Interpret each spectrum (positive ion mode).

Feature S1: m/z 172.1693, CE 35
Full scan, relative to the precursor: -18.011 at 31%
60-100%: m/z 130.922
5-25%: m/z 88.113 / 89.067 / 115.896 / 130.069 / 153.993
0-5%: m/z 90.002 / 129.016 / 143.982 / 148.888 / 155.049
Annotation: Tentative composition C10H22NO+. Some main peaks are unassigned, so the spectrum may be mixed. tR 306 s.

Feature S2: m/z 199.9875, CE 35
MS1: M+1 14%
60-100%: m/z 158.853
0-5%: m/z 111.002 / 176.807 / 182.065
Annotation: Reads as inorganic or metal-containing ion. tR 308 s.

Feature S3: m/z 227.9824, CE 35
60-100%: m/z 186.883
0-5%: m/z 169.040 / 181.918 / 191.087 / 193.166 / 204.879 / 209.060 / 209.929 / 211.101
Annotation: Reads as inorganic or metal-containing ion. tR 311 s.

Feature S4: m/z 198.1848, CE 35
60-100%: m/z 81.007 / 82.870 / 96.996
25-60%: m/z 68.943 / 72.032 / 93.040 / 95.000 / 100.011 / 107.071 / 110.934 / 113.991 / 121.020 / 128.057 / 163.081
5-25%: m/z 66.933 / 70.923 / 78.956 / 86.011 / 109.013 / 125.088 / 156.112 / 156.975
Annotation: Tentative composition C12H24NO+. Some main peaks are unassigned, so the spectrum may be mixed. tR 314 s.

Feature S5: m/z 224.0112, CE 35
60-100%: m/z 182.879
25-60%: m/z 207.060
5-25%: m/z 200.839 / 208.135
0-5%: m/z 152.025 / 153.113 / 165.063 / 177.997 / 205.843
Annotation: Reads as inorganic or metal-containing ion. A better scan would help confirm this. The spectrum may be mixed. tR 320 s.

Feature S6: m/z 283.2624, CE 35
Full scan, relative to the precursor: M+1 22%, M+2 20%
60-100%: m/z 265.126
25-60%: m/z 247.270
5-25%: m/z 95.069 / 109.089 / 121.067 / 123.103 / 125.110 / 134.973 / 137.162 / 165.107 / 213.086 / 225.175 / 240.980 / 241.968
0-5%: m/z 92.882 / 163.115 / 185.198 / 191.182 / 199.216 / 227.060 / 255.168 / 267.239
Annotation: Tentative composition C18H35O2+. A better scan would help confirm this. Some main peaks are unassigned, so the spectrum may be mixed. tR 323 s.

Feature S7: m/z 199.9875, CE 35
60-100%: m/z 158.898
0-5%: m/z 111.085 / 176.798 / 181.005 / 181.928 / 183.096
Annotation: Reads as inorganic or metal-containing ion. tR 334 s.

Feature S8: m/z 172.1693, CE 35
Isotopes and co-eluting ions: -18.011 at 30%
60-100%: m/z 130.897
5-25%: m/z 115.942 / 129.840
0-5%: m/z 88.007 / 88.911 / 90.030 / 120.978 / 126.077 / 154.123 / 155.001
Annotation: Tentative composition C10H22NO+. Some main peaks are unassigned, so the spectrum may be mixed. tR 335 s.

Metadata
Mass spectrometer: LTQ-FT (Thermo Fisher Scientific)
Sample: blank injection
Title: LC-MS analysis of parsley
Repository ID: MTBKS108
